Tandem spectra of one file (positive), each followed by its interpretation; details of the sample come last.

Scan(SpectrumId=1, Pepmass=360.1939, Charge="1+", peak_list=[(56.0500,12,"C3H6N+"),(61.0112,3),(70.0655,93,"C4H8N+"),(72.0811,29,"C4H10N+"),(86.0966,20,"C5H12N+"),(102.0549,5,"C4H8NO2+"),(104.0529,37,"C4H10NS+"),(116.0708,4),(132.1022,7,"C6H14NO2+"),(153.1023,3),(181.0972,7,"C9H13N2O2+ (loss of C7H17NO2S)"),(183.1493,4),(197.1286,5,"C10H17N2O2+ (loss of C6H13NO2S)"),(201.1057,13,"C9H17N2OS+ (loss of C7H13NO3)"),(201.1237,18,"C9H17N2O3+ (loss of C7H13NOS)"),(217.1339,2),(229.1004,6,"C10H17N2O2S+ (loss of C6H13NO2)"),(229.1187,12,"C10H17N2O4+ (loss of C6H13NS)"),(229.1550,100,"C11H21N2O3+ (loss of C5H9NOS)"),(243.1340,7,"C11H19N2O4+ (loss of C5H11NS)"),(263.1400,2),(360.1953,16,"C16H30N3O4S+ (precursor)")])
ID: C16H30N3O4S+; most likely C16H29N3O4S as [M+H]+. No structure assigned. RT 2.9 min.
Possible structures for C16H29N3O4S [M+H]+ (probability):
  0.20 Met-Pro-Leu, CSCCC(N)C(=O)N1CCCC1C(=O)NC(CC(C)C)C(=O)O
  0.17 Met-Pro-Ile, CCC(C)C(NC(=O)C1CCCN1C(=O)C(N)CCSC)C(=O)O
  0.63 something else

Scan(SpectrumId=2, Pepmass=458.2527, Charge="1+", peak_list=[(60.0564,5),(70.0655,100,"C4H8N+"),(72.0813,19,"C4H10N+"),(84.0449,8,"C4H6NO+"),(84.0812,9,"C5H10N+"),(86.0604,6,"C4H8NO+"),(86.0965,22,"C5H12N+"),(112.0873,23,"C5H10N3+"),(115.0870,5,"C5H11N2O+"),(127.0873,16,"C6H11N2O+"),(129.1026,9,"C6H13N2O+"),(155.0822,17,"C7H11N2O2+"),(157.1093,13,"C6H13N4O+"),(169.1084,28,"C7H13N4O+"),(171.0777,7),(171.1131,5),(197.1037,17,"C8H13N4O2+"),(217.1341,7,"C13H17N2O+"),(229.1562,5),(413.2311,5,"C21H29N6O3+ (loss of CH3NO)"),(430.2558,50,"C21H32N7O3+ (loss of CO)"),(458.2510,36,"C22H32N7O4+ (precursor)")])
ID: Best ion formula, uncertain: C22H32N7O4+. RT 2.9 min.
Possible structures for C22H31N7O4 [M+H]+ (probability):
  0.08 N=C(N)NCCCC1NC(=O)CNC(=O)C2CCCN2C(=O)C(Cc2ccccc2)NC1=O (in silico)
  0.04 N=C(N)NCCCC1NC(=O)C(Cc2ccccc2)NC(=O)C2CCCN2C(=O)CNC1=O (in silico)
  0.88 something else

Scan(SpectrumId=3, Pepmass=360.1955, Charge="1+", peak_list=[(56.0501,14,"C3H6N+"),(61.0112,5,"C2H5S+"),(70.0655,98,"C4H8N+"),(72.0812,5,"C4H10N+"),(84.0809,2),(86.0966,20,"C5H12N+"),(87.1000,2),(104.0530,36,"C4H10NS+"),(116.0710,4),(132.1019,5,"C6H14NO2+"),(136.0762,3),(153.1027,2),(181.0975,7,"C9H13N2O2+ (loss of C7H17NO2S)"),(183.1497,5,"C10H19N2O+ (loss of C6H11NO3S)"),(197.1286,3),(201.1061,12,"C9H17N2OS+ (loss of C7H13NO3)"),(217.1339,3),(229.1023,9),(229.1551,100,"C11H21N2O3+ (loss of C5H9NOS)"),(247.1109,3),(263.1403,4),(360.1953,19,"C16H30N3O4S+ (precursor)")])
ID: C16H30N3O4S+; most likely C16H29N3O4S as [M+H]+. No structure assigned. RT 3.0 min.
Possible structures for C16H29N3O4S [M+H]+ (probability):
  0.20 Met-Pro-Leu, CSCCC(N)C(=O)N1CCCC1C(=O)NC(CC(C)C)C(=O)O
  0.17 Met-Pro-Ile, CCC(C)C(NC(=O)C1CCCN1C(=O)C(N)CCSC)C(=O)O
  0.63 something else

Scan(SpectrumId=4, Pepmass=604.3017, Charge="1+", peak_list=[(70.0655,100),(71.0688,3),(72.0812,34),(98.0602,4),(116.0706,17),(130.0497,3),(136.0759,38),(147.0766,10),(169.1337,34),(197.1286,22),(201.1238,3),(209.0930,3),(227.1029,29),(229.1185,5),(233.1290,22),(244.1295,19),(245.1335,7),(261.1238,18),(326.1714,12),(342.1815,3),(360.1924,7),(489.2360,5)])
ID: Fragments with one fitting formula: 169.1337 C9H17N2O+, 147.0766 C5H11N2O3+, 136.0759 C8H10NO+, 116.0706 C5H10NO2+, 72.0812 C4H10N+, 70.0655 C4H8N+. RT 3.1 min.

Scan(SpectrumId=5, Pepmass=332.2196, Charge="1+", peak_list=[(70.0656,46,"C4H8N+"),(72.0811,100,"C4H10N+"),(74.0604,34,"C3H8NO+"),(84.0447,10,"C4H6NO+"),(84.0812,10,"C5H10N+"),(86.0966,68,"C5H12N+"),(101.0713,7,"C4H9N2O+"),(120.0809,6,"C8H10N+"),(128.1071,35,"C7H14NO+"),(129.1029,11,"C6H13N2O+"),(132.1025,16,"C6H14NO2+"),(138.0925,6,"C8H12NO+ (loss of C7H18N2O4)"),(155.1180,7,"C8H15N2O+ (loss of C7H15NO4)"),(173.1289,71,"C8H17N2O2+ (loss of C7H13NO3)"),(183.1136,6,"C9H15N2O2+ (loss of C6H15NO3)"),(185.1654,17,"C10H21N2O+ (loss of C5H9NO4)"),(187.1449,27,"C9H19N2O2+ (loss of C6H11NO3)"),(201.1237,58,"C9H17N2O3+ (loss of C6H13NO2)"),(213.1582,6),(215.1399,11,"C10H19N2O3+ (loss of C5H11NO2)"),(233.1497,39,"C10H21N2O4+ (loss of C5H9NO)"),(243.1358,5)])
ID: C15H30N3O5+; most likely C15H29N3O5 as [M+H]+. No structure assigned. RT 2.8 min.
Possible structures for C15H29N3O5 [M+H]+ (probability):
  0.07 Leu-Thr-Val, CC(C)CC(N)C(=O)NC(C(=O)NC(C(=O)O)C(C)C)C(C)O
  0.07 Val-Thr-Leu, CC(C)CC(NC(=O)C(NC(=O)C(N)C(C)C)C(C)O)C(=O)O
  0.86 something else

Scan(SpectrumId=6, Pepmass=190.0899, Charge="1+", peak_list=[(55.0184,4),(58.9955,40,"C2H3S+ (loss of C6H13NO2)"),(61.0111,4,"C2H5S+ (loss of C6H11NO2)"),(67.0546,15,"C5H7+ (loss of C3H9NO2S)"),(69.0703,6,"C5H9+ (loss of C3H7NO2S)"),(72.0812,2),(76.0219,10,"C2H6NS+ (loss of C6H10O2)"),(85.0108,3),(86.0966,54,"C5H12N+ (loss of C3H4O2S)"),(86.9901,13,"C3H3OS+ (loss of C5H13NO)"),(88.0218,10,"C3H6NS+ (loss of C5H10O2)"),(88.0395,2),(101.0421,39,"C5H9S+ (loss of C3H7NO2)"),(102.0373,3),(105.0006,13,"C3H5O2S+ (loss of C5H11N)"),(122.0272,2),(127.0577,6,"C7H11S+ (loss of CH5NO2)"),(134.0269,2),(144.0843,19,"C7H14NS+ (loss of CH2O2)"),(166.9817,2),(173.0633,100,"C8H13O2S+ (loss of NH3)"),(190.0898,56,"C8H16NO2S+ (precursor)")])
ID: Tentatively 2-(2-methylpropyl)-1,3-thiazolidine-4-carboxylic acid, CC(C)CC1NC(C(=O)O)CS1 (C8H15NO2S, [M+H]+). Class: Carboxylic acids and derivatives. RT 2.8 min.
Possible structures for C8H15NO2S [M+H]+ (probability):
  0.66 2-(2-methylpropyl)-1,3-thiazolidine-4-carboxylic acid, CC(C)CC1NC(C(=O)O)CS1
  0.05 2-butan-2-yl-1,3-thiazolidine-4-carboxylic acid, CCC(C)C1NC(C(=O)O)CS1
  0.29 something else

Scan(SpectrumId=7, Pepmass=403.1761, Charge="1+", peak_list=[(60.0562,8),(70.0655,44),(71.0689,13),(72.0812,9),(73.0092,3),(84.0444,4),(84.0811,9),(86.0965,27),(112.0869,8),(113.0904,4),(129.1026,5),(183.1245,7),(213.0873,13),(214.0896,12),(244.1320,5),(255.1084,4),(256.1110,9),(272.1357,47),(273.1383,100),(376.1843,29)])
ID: Fragments with one fitting formula: 129.1026 C6H13N2O+, 112.0869 C5H10N3+, 86.0965 C5H12N+, 84.0811 C5H10N+, 72.0812 C4H10N+, 70.0655 C4H8N+. RT 2.8 min.

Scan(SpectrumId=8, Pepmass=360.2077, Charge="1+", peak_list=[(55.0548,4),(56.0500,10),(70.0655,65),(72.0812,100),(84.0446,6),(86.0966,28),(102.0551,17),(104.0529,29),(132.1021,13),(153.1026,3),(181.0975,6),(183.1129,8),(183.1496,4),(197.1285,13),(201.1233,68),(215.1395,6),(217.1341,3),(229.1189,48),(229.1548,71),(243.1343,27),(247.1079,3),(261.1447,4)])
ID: Fragments with one fitting formula: 132.1021 C6H14NO2+, 102.0551 C4H8NO2+, 86.0966 C5H12N+, 84.0446 C4H6NO+, 72.0812 C4H10N+, 70.0655 C4H8N+, 56.0500 C3H6N+. RT 2.9 min.

Scan(SpectrumId=9, Pepmass=604.2996, Charge="1+", peak_list=[(70.0655,100,"C4H8N+"),(71.0691,2),(72.0811,35,"C4H10N+"),(86.0966,5,"C5H12N+"),(98.0604,3),(116.0707,18,"C5H10NO2+"),(136.0760,42,"C8H10NO+"),(147.0769,5,"C5H11N2O3+"),(169.1336,39,"C9H17N2O+"),(197.1284,22,"C10H17N2O2+"),(201.1242,4),(227.1028,35,"C10H15N2O4+"),(229.1199,5),(233.1291,26,"C13H17N2O2+"),(244.1305,10),(245.1332,6,"C19H17+"),(261.1234,27,"C14H17N2O3+"),(326.1711,13,"C15H24N3O5+"),(342.1815,5,"C19H24N3O3+"),(360.1923,6,"C19H26N3O4+"),(461.2483,3),(489.2378,8)])
ID: Likely beta-casochemotide-1, CC(C)C(NC(=O)C1CCCN1C(=O)C(N)Cc1ccc(O)cc1)C(=O)NC(CCC(=O)O)C(=O)N1CCCC1C(=O)O or a close isomer (C29H41N5O9, [M+H]+). RT 2.9 min.
Possible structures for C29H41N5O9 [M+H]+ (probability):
  0.76 beta-casochemotide-1, CC(C)C(NC(=O)C1CCCN1C(=O)C(N)Cc1ccc(O)cc1)C(=O)NC(CCC(=O)O)C(=O)N1CCCC1C(=O)O
  0.24 something else

Scan(SpectrumId=10, Pepmass=573.3161, Charge="1+", peak_list=[(70.0656,100,"C4H8N+"),(72.0811,9,"C4H10N+"),(86.0603,21,"C4H8NO+"),(86.0965,8,"C5H12N+"),(112.0870,38,"C5H10N3+"),(116.0708,12,"C5H10NO2+"),(120.0810,6,"C8H10N+"),(127.0869,19,"C6H11N2O+"),(129.1029,6,"C6H13N2O+"),(143.0819,17,"C6H11N2O2+"),(154.0979,9,"C7H12N3O+"),(155.0818,30,"C7H11N2O2+"),(157.1085,19,"C6H13N4O+"),(169.0958,7),(169.1086,51,"C7H13N4O+"),(171.0766,16,"C7H11N2O3+"),(197.1032,24,"C8H13N4O2+"),(217.1339,19,"C13H17N2O+"),(247.1088,9,"C13H15N2O3+"),(286.1040,17,"C11H16N3O6+"),(417.1964,17),(573.3132,28,"C27H41N8O6+ (precursor)")])
ID: [M+H]+ of C27H40N8O6; a weak lead is NC(N)=NCCCC(N)C(=O)NCC(=O)N1CCCC1C(=O)NC(Cc1ccccc1)C(=O)N1CCCC1C(=O)O or something close to it. RT 2.9 min.
Possible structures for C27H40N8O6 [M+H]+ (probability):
  0.42 NC(N)=NCCCC(N)C(=O)NCC(=O)N1CCCC1C(=O)NC(Cc1ccccc1)C(=O)N1CCCC1C(=O)O
  0.58 something else

Scan(SpectrumId=11, Pepmass=604.2980, Charge="1+", peak_list=[(70.0655,100,"C4H8N+"),(71.0690,4),(72.0812,45,"C4H10N+"),(86.0964,7,"C5H12N+"),(116.0707,18,"C5H10NO2+"),(136.0760,41,"C8H10NO+"),(147.0764,7,"C5H11N2O3+"),(169.1337,40,"C9H17N2O+"),(197.1280,23,"C10H17N2O2+"),(209.0906,4),(217.1177,4),(221.2493,3),(227.1031,32,"C10H15N2O4+"),(229.1195,8,"C10H17N2O4+"),(233.1290,32,"C13H17N2O2+"),(244.1300,6,"C10H18N3O4+"),(245.1337,6,"C19H17+"),(261.1240,24,"C14H17N2O3+"),(290.7685,3),(326.1706,19,"C15H24N3O5+"),(360.1942,4),(489.2350,5,"C24H33N4O7+ (loss of C5H9NO2)")])
ID: Likely beta-casochemotide-1, CC(C)C(NC(=O)C1CCCN1C(=O)C(N)Cc1ccc(O)cc1)C(=O)NC(CCC(=O)O)C(=O)N1CCCC1C(=O)O or a close isomer (C29H41N5O9, [M+H]+). Class: Polypeptides. RT 2.8 min.
Possible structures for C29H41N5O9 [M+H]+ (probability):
  0.76 beta-casochemotide-1, CC(C)C(NC(=O)C1CCCN1C(=O)C(N)Cc1ccc(O)cc1)C(=O)NC(CCC(=O)O)C(=O)N1CCCC1C(=O)O
  0.24 something else

Scan(SpectrumId=12, Pepmass=573.3143, Charge="1+", peak_list=[(70.0655,100,"C4H8N+"),(72.0812,14,"C4H10N+"),(86.0603,35,"C4H8NO+"),(86.0967,17,"C5H12N+"),(103.1072,7),(112.0870,24,"C5H10N3+"),(127.0870,13,"C6H11N2O+"),(129.1022,17,"C6H13N2O+"),(143.0816,10,"C6H11N2O2+"),(154.0981,7,"C7H12N3O+"),(155.0820,30,"C7H11N2O2+"),(169.1085,47,"C7H13N4O+"),(171.0766,19,"C7H11N2O3+"),(197.1036,26,"C8H13N4O2+"),(217.1328,19,"C11H15N5+•"),(286.1028,14),(350.8260,7),(405.3811,7),(417.1943,18),(476.2708,8),(518.5195,8),(573.3159,14,"C27H41N8O6+ (precursor)")])
ID: [M+H]+ of C27H40N8O6; a weak lead is NC(N)=NCCCC(N)C(=O)NCC(=O)N1CCCC1C(=O)NC(Cc1ccccc1)C(=O)N1CCCC1C(=O)O or something close to it. RT 2.8 min.
Possible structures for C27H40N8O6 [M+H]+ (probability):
  0.42 NC(N)=NCCCC(N)C(=O)NCC(=O)N1CCCC1C(=O)NC(Cc1ccccc1)C(=O)N1CCCC1C(=O)O
  0.58 something else

Scan(SpectrumId=13, Pepmass=604.3005, Charge="1+", peak_list=[(70.0655,100,"C4H8N+"),(72.0811,41,"C4H10N+"),(86.0967,3),(97.0581,3),(116.0707,22,"C5H10NO2+"),(136.0757,38,"C8H10NO+"),(169.1337,48,"C9H17N2O+"),(171.1105,4),(197.1293,22,"C10H17N2O2+"),(201.1249,7),(227.1030,27,"C10H15N2O4+"),(229.1187,7,"C10H17N2O4+"),(233.1289,30,"C13H17N2O2+"),(244.1302,7,"C10H18N3O4+"),(261.1236,23,"C14H17N2O3+"),(326.1723,12,"C15H24N3O5+"),(360.1936,8),(432.9063,4),(489.2379,7),(504.1236,4)])
ID: Likely beta-casochemotide-1, CC(C)C(NC(=O)C1CCCN1C(=O)C(N)Cc1ccc(O)cc1)C(=O)NC(CCC(=O)O)C(=O)N1CCCC1C(=O)O or a close isomer (C29H41N5O9, [M+H]+). RT 2.8 min.
Possible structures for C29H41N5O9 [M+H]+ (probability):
  0.76 beta-casochemotide-1, CC(C)C(NC(=O)C1CCCN1C(=O)C(N)Cc1ccc(O)cc1)C(=O)NC(CCC(=O)O)C(=O)N1CCCC1C(=O)O
  0.24 something else

Scan(SpectrumId=14, Pepmass=573.3184, Charge="1+", peak_list=[(70.0655,100,"C4H8N+"),(72.0811,21,"C4H10N+"),(86.0603,34,"C4H8NO+"),(86.0965,15,"C5H12N+"),(90.9105,7),(112.0869,34,"C5H10N3+"),(127.0871,15,"C6H11N2O+"),(129.1021,7,"C6H13N2O+"),(143.0821,11,"C6H11N2O2+"),(155.0816,31,"C7H11N2O2+"),(157.1086,16,"C6H13N4O+"),(169.1085,42,"C7H13N4O+"),(171.0766,21,"C7H11N2O3+"),(187.1062,7),(197.1035,24,"C8H13N4O2+"),(217.1343,15,"C13H17N2O+"),(286.1047,9),(323.0485,7,"C9H7N8O6+"),(374.2900,7),(417.1994,22,"C18H25N8O4+ (loss of C9H16O2)"),(524.5878,7),(573.3133,17,"C27H41N8O6+ (precursor)")])
ID: [M+H]+ of C27H40N8O6; a weak lead is NC(N)=NCCCC(N)C(=O)NCC(=O)N1CCCC1C(=O)NC(Cc1ccccc1)C(=O)N1CCCC1C(=O)O or something close to it. RT 2.9 min.
Possible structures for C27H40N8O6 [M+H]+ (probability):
  0.42 NC(N)=NCCCC(N)C(=O)NCC(=O)N1CCCC1C(=O)NC(Cc1ccccc1)C(=O)N1CCCC1C(=O)O
  0.58 something else

Scan(SpectrumId=15, Pepmass=674.3531, Charge="1+", peak_list=[(70.0655,56,"C4H8N+"),(72.0813,4,"C4H10N+"),(77.9604,2),(84.0810,2),(86.0965,8,"C5H12N+"),(98.0292,2),(102.0546,2),(129.1023,3),(130.0502,10,"C5H8NO3+"),(136.0760,2),(143.1180,4,"C7H15N2O+"),(145.0967,3),(147.0766,27,"C5H11N2O3+"),(166.0688,2),(168.1812,2),(169.1342,2),(171.1134,3),(193.9116,3),(227.1027,6,"C10H15N2O4+"),(233.1292,18,"C13H17N2O2+"),(244.1295,100,"C10H18N3O4+"),(261.1233,5,"C14H17N2O3+")])
ID: [M+H]+ of C32H47N7O9; a weak lead is CC(N)C(=O)NC(C(=O)N1CCCC1C(=O)NC(Cc1ccc(O)cc1)C(=O)N1CCCC1C(=O)NC(CCC(N)=O)C(=O)O)C(C)C or something close to it. RT 3.1 min.
Possible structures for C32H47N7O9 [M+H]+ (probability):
  0.56 CC(N)C(=O)NC(C(=O)N1CCCC1C(=O)NC(Cc1ccc(O)cc1)C(=O)N1CCCC1C(=O)NC(CCC(N)=O)C(=O)O)C(C)C
  0.44 something else

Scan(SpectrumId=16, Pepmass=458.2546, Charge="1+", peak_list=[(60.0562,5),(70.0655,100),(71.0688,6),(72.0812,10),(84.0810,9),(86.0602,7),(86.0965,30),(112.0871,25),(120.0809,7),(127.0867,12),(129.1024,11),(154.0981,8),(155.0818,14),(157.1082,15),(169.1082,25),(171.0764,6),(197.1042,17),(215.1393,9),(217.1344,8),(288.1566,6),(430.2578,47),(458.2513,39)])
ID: Fragments with one fitting formula: 171.0764 C7H11N2O3+, 169.1082 C7H13N4O+, 157.1082 C6H13N4O+, 155.0818 C7H11N2O2+, 154.0981 C7H12N3O+, 129.1024 C6H13N2O+, 127.0867 C6H11N2O+, 120.0809 C8H10N+, 112.0871 C5H10N3+, 86.0965 C5H12N+, 86.0602 C4H8NO+, 84.0810 C5H10N+, 72.0812 C4H10N+, 70.0655 C4H8N+. RT 3.1 min.

Scan(SpectrumId=17, Pepmass=328.2236, Charge="1+", peak_list=[(70.0655,100,"C4H8N+"),(72.0811,17,"C4H10N+"),(84.0810,1),(86.0966,10,"C5H12N+"),(98.0602,2),(116.0708,2),(126.0552,2),(132.1019,1),(169.1337,39,"C9H17N2O+ (loss of C7H13NO3)"),(183.1496,7,"C10H19N2O+ (loss of C6H11NO3)"),(185.1650,2),(197.1286,23,"C10H17N2O2+ (loss of C6H13NO2)"),(211.1441,5,"C11H19N2O2+ (loss of C5H11NO2)"),(215.1393,31,"C10H19N2O3+ (loss of C6H11NO)"),(229.1550,71,"C11H21N2O3+ (loss of C5H9NO)"),(231.1710,3),(328.2234,19,"C16H30N3O4+ (precursor)")])
ID: [M+H]+ of C16H29N3O4; a weak lead is Diprotin B, CC(C)CC(NC(=O)C1CCCN1C(=O)C(N)C(C)C)C(=O)O or something close to it. RT 2.8 min.
Possible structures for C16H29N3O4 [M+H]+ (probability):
  0.30 Diprotin B, CC(C)CC(NC(=O)C1CCCN1C(=O)C(N)C(C)C)C(=O)O
  0.11 CCC(C)C(NC(=O)C1CCCN1C(=O)C(N)C(C)C)C(=O)O
  0.59 something else

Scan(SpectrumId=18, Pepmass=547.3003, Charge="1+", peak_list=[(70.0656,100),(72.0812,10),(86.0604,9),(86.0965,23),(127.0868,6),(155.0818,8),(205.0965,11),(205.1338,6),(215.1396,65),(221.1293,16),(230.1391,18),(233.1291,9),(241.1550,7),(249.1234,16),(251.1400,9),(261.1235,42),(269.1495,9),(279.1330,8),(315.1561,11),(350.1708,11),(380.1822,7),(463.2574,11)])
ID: Candidate ion formulas, none certain: C27H44N2NaO8+, score 0.20. Fragments with one fitting formula: 155.0818 C7H11N2O2+, 127.0868 C6H11N2O+, 86.0965 C5H12N+, 86.0604 C4H8NO+, 72.0812 C4H10N+, 70.0656 C4H8N+. RT 3.0 min.

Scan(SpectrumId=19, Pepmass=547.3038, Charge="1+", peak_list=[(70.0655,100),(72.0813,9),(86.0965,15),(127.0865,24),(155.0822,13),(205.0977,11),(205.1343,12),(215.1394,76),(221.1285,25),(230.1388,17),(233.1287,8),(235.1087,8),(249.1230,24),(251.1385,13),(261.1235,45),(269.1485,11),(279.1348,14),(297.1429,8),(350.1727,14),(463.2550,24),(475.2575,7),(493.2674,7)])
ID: Fragments with one fitting formula: 155.0822 C7H11N2O2+, 127.0865 C6H11N2O+, 86.0965 C5H12N+, 72.0813 C4H10N+, 70.0655 C4H8N+. RT 2.8 min.

Scan(SpectrumId=20, Pepmass=604.2996, Charge="1+", peak_list=[(70.0655,100,"C4H8N+"),(72.0812,39,"C4H10N+"),(86.0968,3),(98.0601,3),(116.0708,19,"C5H10NO2+"),(136.0759,42,"C8H10NO+"),(147.0768,3),(169.1338,39,"C9H17N2O+"),(197.1288,23,"C10H17N2O2+"),(201.1238,5,"C9H17N2O3+"),(209.0924,3),(227.1031,30,"C10H15N2O4+"),(229.1186,7,"C10H17N2O4+"),(233.1289,29,"C13H17N2O2+"),(244.1300,3),(245.1341,3),(261.1237,21,"C14H17N2O3+"),(326.1716,14,"C15H24N3O5+"),(342.1815,4),(360.1920,6,"C19H26N3O4+"),(441.2323,3),(489.2332,7)])
ID: Likely beta-casochemotide-1, CC(C)C(NC(=O)C1CCCN1C(=O)C(N)Cc1ccc(O)cc1)C(=O)NC(CCC(=O)O)C(=O)N1CCCC1C(=O)O or a close isomer (C29H41N5O9, [M+H]+). Class: Polypeptides. RT 3.1 min.
Possible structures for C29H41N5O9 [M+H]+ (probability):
  0.77 beta-casochemotide-1, CC(C)C(NC(=O)C1CCCN1C(=O)C(N)Cc1ccc(O)cc1)C(=O)NC(CCC(=O)O)C(=O)N1CCCC1C(=O)O
  0.23 something else

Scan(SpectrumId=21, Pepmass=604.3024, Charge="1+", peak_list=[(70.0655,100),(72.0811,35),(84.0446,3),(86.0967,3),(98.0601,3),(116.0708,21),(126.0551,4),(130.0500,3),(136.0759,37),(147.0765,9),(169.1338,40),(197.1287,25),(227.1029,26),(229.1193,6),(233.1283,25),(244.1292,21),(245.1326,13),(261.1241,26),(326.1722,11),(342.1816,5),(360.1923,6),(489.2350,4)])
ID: Candidate ion formulas, none certain: C34H42N3O7+, score 0.24. Fragments with one fitting formula: 169.1338 C9H17N2O+, 147.0765 C5H11N2O3+, 136.0759 C8H10NO+, 116.0708 C5H10NO2+, 72.0811 C4H10N+, 70.0655 C4H8N+. RT 3.0 min.

Scan(SpectrumId=22, Pepmass=442.2679, Charge="1+", peak_list=[(70.0655,100,"C4H8N+"),(72.0812,13,"C4H10N+"),(84.0445,4,"C4H6NO+"),(84.0810,4,"C5H10N+"),(86.0967,16,"C5H12N+"),(110.0712,4),(116.0709,4),(127.0867,10,"C6H11N2O+"),(129.1023,7,"C6H13N2O+"),(155.0816,23,"C7H11N2O2+"),(169.1337,38,"C9H17N2O+"),(173.0921,12,"C7H13N2O3+"),(197.1285,12,"C10H17N2O2+"),(212.1036,7,"C9H14N3O3+"),(229.1549,5,"C11H21N2O3+"),(254.1508,4,"C12H20N3O3+ (loss of C8H16N2O3)"),(272.1610,43,"C12H22N3O4+ (loss of C8H14N2O2)"),(283.1771,3),(329.1817,4,"C14H25N4O5+ (loss of C6H11NO)"),(339.2408,7),(367.2339,5,"C18H31N4O4+ (loss of C2H5NO2)"),(442.2692,4,"C20H36N5O6+ (precursor)")])
ID: [M+H]+ of C20H35N5O6; a weak lead is CCC(C)C(N)C(=O)N1CCCC1C(=O)NCC(=O)NC(C(=O)NCC(=O)O)C(C)C or something close to it. Class: Polypeptides. RT 2.9 min.

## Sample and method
Mass spectrometer: Q Exactive
Preparation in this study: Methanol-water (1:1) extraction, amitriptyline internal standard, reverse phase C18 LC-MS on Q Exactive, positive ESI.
This injection: run type: medium control; setting: anaerobic; treatment: IQ; method: C18 reverse phase, positive ESI, Q Exactive; time: 6 h; medium: diluted BHI; extract: methanol-water (1:1)
Project: Bacteroides thetaiotaomicron
Keywords: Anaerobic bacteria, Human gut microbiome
